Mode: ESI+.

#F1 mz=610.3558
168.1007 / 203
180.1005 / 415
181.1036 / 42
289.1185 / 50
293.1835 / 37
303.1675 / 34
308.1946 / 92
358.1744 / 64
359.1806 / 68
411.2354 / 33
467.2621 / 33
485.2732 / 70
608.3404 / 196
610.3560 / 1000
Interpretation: Tentative composition C33H48N5O6+. Another ion of the same compound would help confirm this. Estimated probability 0.64. It comes off at 274 s.
Peak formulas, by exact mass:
  610.3560 precursor
  289.1185 C15H17N2O4+
  168.1007 C9H14NO2+

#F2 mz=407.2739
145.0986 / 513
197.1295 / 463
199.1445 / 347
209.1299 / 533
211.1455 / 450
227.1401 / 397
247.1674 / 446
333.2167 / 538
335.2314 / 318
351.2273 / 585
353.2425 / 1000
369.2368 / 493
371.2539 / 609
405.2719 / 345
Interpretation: Losses from the precursor: 2 H2O to 371.2539, 3 H2O to 353.2425. It comes off at 278 s.

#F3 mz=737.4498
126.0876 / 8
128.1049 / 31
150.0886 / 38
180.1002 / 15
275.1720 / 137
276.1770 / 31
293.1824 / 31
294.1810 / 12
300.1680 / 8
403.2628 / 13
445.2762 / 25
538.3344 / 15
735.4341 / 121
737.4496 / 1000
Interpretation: Unknown. It comes off at 278 s.

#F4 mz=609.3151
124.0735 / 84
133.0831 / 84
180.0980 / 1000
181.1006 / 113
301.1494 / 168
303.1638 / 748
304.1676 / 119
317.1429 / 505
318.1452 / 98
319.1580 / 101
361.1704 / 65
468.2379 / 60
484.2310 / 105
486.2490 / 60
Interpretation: Ranked ion formulas (unconfirmed): C29H45N4O10+ 0.15. It comes off at 281 s.

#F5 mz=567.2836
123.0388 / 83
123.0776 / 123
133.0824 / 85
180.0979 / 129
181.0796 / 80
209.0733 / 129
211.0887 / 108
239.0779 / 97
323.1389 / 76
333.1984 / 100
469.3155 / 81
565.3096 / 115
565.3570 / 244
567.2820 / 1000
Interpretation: No confident match or formula. It comes off at 286 s.

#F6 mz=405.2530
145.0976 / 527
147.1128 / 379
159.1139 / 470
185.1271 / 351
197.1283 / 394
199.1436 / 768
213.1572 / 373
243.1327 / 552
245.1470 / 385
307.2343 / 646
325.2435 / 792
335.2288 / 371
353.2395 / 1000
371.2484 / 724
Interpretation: Ranked ion formulas (unconfirmed): C18H37N4O4S+ 0.09. It comes off at 292 s.

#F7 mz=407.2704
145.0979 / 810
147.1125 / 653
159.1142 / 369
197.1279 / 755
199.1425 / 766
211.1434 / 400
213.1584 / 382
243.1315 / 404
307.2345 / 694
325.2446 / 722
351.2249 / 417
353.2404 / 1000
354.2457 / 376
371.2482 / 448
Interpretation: Losses from the precursor: 2 H2O to 371.2482, 3 H2O to 353.2404. It comes off at 293 s.

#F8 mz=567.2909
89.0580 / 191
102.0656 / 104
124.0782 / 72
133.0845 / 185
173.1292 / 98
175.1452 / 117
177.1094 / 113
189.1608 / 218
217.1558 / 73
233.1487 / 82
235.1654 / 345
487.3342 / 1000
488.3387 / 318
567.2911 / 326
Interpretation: Losses from the precursor: SO3 to 487.3342. Low-mass fragments fit 89.0580 C4H9O2+. Often a marker: 89.0580 (polyethylene glycol unit); isomers are possible. It comes off at 299 s.

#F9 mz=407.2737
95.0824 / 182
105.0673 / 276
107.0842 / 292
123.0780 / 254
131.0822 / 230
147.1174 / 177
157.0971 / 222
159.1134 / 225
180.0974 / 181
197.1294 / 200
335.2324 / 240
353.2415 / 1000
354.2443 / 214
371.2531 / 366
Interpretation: Losses from the precursor: 2 H2O to 371.2531, 3 H2O to 353.2415. Ranked ion formulas (unconfirmed): C19H39N2O7+ 0.16. It comes off at 299 s.

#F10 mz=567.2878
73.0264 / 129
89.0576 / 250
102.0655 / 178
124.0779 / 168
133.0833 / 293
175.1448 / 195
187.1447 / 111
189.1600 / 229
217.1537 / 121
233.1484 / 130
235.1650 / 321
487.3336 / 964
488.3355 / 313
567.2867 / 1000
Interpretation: Losses from the precursor: SO3 to 487.3336. It comes off at 301 s.

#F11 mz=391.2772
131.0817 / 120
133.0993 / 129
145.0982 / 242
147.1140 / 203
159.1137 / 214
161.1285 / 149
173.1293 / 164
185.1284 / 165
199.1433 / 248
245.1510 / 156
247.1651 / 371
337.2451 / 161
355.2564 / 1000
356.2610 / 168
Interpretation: Losses from the precursor: 2 H2O to 355.2564, 3 H2O to 337.2451. Ranked ion formulas (unconfirmed): C19H39N2O6+ 0.23. It comes off at 301 s.

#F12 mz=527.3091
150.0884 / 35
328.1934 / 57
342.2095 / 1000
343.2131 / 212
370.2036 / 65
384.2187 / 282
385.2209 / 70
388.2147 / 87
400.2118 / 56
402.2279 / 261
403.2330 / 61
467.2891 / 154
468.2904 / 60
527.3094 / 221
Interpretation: Losses from the precursor: C2H4O2 to 467.2891. Ranked ion formulas (unconfirmed): C25H43N4O8+ 0.17. It comes off at 309 s.

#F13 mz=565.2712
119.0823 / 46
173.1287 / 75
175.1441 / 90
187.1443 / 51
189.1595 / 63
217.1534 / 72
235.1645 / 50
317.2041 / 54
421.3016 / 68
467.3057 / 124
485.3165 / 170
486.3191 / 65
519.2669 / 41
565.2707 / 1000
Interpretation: Losses from the precursor: CH2O2 to 519.2669, SO3 to 485.3165. It comes off at 323 s.

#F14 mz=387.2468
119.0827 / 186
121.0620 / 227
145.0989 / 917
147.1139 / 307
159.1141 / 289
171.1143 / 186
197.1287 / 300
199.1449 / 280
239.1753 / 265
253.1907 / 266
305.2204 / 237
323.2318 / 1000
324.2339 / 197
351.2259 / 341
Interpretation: Losses from the precursor: 2 H2O to 351.2259, CH2O2 + H2O to 323.2318. Ranked ion formulas (unconfirmed): C19H35N2O6+ 0.16. It comes off at 338 s.

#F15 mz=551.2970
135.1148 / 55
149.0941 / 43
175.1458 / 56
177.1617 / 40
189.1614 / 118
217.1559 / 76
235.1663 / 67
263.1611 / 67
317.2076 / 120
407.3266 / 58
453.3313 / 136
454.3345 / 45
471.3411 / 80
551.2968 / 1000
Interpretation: Losses from the precursor: SO3 to 471.3411. It comes off at 341 s.

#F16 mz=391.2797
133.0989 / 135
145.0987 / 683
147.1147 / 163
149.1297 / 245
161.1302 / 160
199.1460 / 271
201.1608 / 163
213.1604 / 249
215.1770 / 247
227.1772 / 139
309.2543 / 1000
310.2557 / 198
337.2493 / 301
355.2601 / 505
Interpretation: Losses from the precursor: 2 H2O to 355.2601, 3 H2O to 337.2493. Ranked ion formulas (unconfirmed): C19H39N2O6+ 0.59. The first would be C19H38N2O6 as [M+H]+. If C19H39N2O6+: fragment formulas: 355.2601 C19H35N2O4+, 337.2493 C19H33N2O3+, 309.2543 C18H33N2O2+, 213.1604 C11H21N2O2+, 201.1608 C10H21N2O2+, 161.1302 C7H17N2O2+, 149.1297 C6H17N2O2+, 145.0987 C6H13N2O2+, 133.0989 C5H13N2O2+. It comes off at 342 s.

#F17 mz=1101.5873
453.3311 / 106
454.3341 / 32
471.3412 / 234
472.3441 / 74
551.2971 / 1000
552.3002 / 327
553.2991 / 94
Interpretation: Tentative composition C60H93O14S2+. Much of the strong signal is not assigned to this ion. It comes off at 343 s.

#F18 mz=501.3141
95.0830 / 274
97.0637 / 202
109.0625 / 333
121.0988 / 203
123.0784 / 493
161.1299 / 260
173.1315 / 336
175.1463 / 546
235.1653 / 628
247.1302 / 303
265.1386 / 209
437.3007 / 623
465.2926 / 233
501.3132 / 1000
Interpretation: Losses from the precursor: 2 H2O to 465.2926. It comes off at 343 s.

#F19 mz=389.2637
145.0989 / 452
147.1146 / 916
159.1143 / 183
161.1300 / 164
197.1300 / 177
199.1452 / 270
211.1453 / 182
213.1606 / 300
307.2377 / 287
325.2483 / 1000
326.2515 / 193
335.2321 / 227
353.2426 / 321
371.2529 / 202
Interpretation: Losses from the precursor: H2O to 371.2529, 2 H2O to 353.2426, 3 H2O to 335.2321, CH2O2 + H2O to 325.2483. Ranked ion formulas (unconfirmed): C19H37N2O6+ 0.38. It comes off at 344 s.

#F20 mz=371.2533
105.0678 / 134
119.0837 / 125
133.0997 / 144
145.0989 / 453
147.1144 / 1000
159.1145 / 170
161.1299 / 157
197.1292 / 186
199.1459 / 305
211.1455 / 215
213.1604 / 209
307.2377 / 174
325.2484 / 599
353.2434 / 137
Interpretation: Losses from the precursor: H2O to 353.2434, CH2O2 to 325.2484, CH2O2 + H2O to 307.2377. Ranked ion formulas (unconfirmed): C19H35N2O5+ 0.73. The first would be C19H34N2O5 as [M+H]+. If C19H35N2O5+: fragment formulas: 353.2434 C19H33N2O4+, 325.2484 C18H33N2O3+, 307.2377 C18H31N2O2+, 213.1604 C11H21N2O2+, 211.1455 C11H19N2O2+, 197.1292 C10H17N2O2+, 161.1299 C7H17N2O2+, 159.1145 C7H15N2O2+, 147.1144 C6H15N2O2+, 145.0989 C6H13N2O2+, 133.0997 C10H13+, 119.0837 C9H11+. It comes off at 345 s.

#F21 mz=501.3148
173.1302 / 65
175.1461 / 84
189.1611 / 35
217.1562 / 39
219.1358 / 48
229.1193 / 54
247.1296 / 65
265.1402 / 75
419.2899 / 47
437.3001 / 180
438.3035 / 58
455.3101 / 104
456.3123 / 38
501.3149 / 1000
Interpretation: Losses from the precursor: CH2O2 to 455.3101, CH2O2 + H2O to 437.3001. Ranked ion formulas (unconfirmed): C25H45N2O8+ 0.42. It comes off at 351 s.

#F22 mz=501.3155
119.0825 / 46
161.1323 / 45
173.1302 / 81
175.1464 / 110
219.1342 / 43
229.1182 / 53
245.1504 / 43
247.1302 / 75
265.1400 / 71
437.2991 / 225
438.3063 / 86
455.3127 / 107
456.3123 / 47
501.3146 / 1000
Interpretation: Losses from the precursor: CH2O2 + H2O to 437.2991. Ranked ion formulas (unconfirmed): C25H45N2O8+ 0.51. The first would be C25H44N2O8 as [M+H]+. If C25H45N2O8+: fragment formulas: 455.3127 C24H43N2O6+, 437.2991 C24H41N2O5+, 265.1400 C10H21N2O6+, 245.1504 C11H21N2O4+, 229.1182 C10H17N2O4+, 219.1342 C9H19N2O4+, 175.1464 C13H19+, 173.1302 C8H17N2O2+, 161.1323 C12H17+, 119.0825 C4H11N2O2+. It comes off at 353 s.

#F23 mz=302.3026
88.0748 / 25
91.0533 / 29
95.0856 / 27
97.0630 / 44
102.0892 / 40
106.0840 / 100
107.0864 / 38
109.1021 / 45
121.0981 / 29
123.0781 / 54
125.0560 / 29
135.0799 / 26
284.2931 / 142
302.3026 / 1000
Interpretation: Composition C18H40NO2+; not identified further. A better scan would help confirm this. It comes off at 356 s.

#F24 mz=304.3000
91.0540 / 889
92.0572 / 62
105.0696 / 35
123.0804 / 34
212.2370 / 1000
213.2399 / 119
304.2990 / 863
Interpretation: Likely Benzododecinium, CCCCCCCCCCCC[N+](C)(C)Cc1ccccc1 or a close isomer (C21H38N, [M]+). Class: Benzene and substituted derivatives. A better scan would help confirm this. Estimated probability 0.90. It comes off at 383 s.
Structure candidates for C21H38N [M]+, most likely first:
  Benzododecinium, CCCCCCCCCCCC[N+](C)(C)Cc1ccccc1: 0.90
  none of these: 0.10
Peak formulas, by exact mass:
  304.2990 precursor
  212.2370 C14H30N+ (C7H8 lost)
  91.0540 C7H7+

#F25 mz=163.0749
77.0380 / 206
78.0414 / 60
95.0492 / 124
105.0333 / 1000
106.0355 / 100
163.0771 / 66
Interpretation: Composition C10H11O2+; not identified further. A better scan would help confirm this. Estimated probability 0.90. It comes off at 387 s.
Structure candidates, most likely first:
  Allyl benzoate, C=CCOC(=O)c1ccccc1 as [M+H]+: 0.26
  Benzoylacetone, CC(=O)CC(=O)c1ccccc1 as [M+H]+: 0.06
  cyclopropyl benzoate, O=C(OC1CC1)c1ccccc1 as [M+H]+: 0.03
  3-hydroxypropyl benzoate, O=C(OCCCO)c1ccccc1 as [M+H-H2O]+: 0.03
  2-hydroxypropyl benzoate, CC(O)COC(=O)c1ccccc1 as [M+H-H2O]+: 0.03
  none of these: 0.59
Peak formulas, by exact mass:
  163.0771 precursor
  105.0333 C7H5O+ (C3H6O lost)
  95.0492 C6H7O+ (C4H4O lost)
  77.0380 C6H5+ (C4H6O2 lost)

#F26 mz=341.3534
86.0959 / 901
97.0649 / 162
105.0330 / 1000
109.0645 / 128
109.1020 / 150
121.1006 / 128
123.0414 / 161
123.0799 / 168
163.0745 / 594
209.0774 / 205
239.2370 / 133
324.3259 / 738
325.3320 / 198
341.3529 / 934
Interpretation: Likely formula C21H44N2O ([M+H]+, ion C21H45N2O+). Class: Fatty Acyls. Estimated probability 0.95. It comes off at 390 s.
Structure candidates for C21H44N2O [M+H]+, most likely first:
  N-(5-aminopentyl)hexadecanamide, CCCCCCCCCCCCCCCC(=O)NCCCCCN (in silico): 0.14
  none of these: 0.86
Peak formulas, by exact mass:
  341.3529 precursor
  324.3259 C21H42NO+ (NH3 lost)
  239.2370 C16H31O+
  109.1020 C8H13+
  109.0645 C7H9O+
  97.0649 C6H9O+
  86.0959 C5H12N+

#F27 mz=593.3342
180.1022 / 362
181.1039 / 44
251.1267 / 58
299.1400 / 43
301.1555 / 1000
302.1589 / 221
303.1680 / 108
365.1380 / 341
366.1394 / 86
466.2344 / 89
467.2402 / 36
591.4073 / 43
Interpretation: Tentatively Urobilinogen, CCC1=C(C)C(Cc2[nH]c(Cc3[nH]c(CC4NC(=O)C(C)=C4CC)c(C)c3CCC(=O)O)c(CCC(=O)O)c2C)NC1=O (C33H44N4O6, [M+H]+). Estimated probability 0.57. It comes off at 397 s.
Structure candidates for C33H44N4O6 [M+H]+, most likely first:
  Urobilinogen, CCC1=C(C)C(Cc2[nH]c(Cc3[nH]c(CC4NC(=O)C(C)=C4CC)c(C)c3CCC(=O)O)c(CCC(=O)O)c2C)NC1=O: 0.57
  none of these: 0.43
Peak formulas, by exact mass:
  365.1380 C22H21O5+
  180.1022 C10H14NO2+

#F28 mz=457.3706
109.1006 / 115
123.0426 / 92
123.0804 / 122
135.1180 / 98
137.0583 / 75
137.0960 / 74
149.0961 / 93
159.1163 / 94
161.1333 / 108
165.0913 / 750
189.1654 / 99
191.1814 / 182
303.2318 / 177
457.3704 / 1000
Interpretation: Likely formula C30H48O3 ([M+H]+, ion C30H49O3+). Estimated probability 0.88. It comes off at 418 s.
Peak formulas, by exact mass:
  457.3704 precursor
  303.2318 C20H31O2+
  191.1814 C14H23+
  189.1654 C14H21+
  165.0913 C10H13O2+
  161.1333 C12H17+
  159.1163 C12H15+
  149.0961 C10H13O+
  137.0960 C9H13O+
  137.0583 C8H9O2+
  135.1180 C10H15+
  109.1006 C8H13+

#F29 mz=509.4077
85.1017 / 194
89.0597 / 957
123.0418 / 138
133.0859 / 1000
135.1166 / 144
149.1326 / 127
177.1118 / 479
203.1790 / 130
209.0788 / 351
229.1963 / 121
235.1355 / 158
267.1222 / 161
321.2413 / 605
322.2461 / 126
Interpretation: Likely formula C27H56O8 ([M+H]+, ion C27H57O8+). Class: Organooxygen compounds. A better scan would help confirm this. Estimated probability 0.88. It comes off at 428 s.
Structure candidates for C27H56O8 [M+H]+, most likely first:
  CCCCCCCCCCCCCOCCOCCOCCOCCOCCOCCOCCO: 0.10
  CC(C)CCCCCCCCCCOCCOCCOCCOCCOCCOCCOCCO: 0.08
  none of these: 0.82
Peak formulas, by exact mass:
  235.1355 C14H19O3+
  229.1963 C17H25+
  203.1790 C15H23+
  149.1326 C11H17+
  135.1166 C10H15+
  85.1017 C6H13+

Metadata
Sample origin: Homo sapiens
Acquired on: maXis
Material: feces (swab extract)
Extract: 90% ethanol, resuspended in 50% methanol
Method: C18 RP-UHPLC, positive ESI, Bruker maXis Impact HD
Data set: feeding study
Keywords: human, fecal, swab wash test
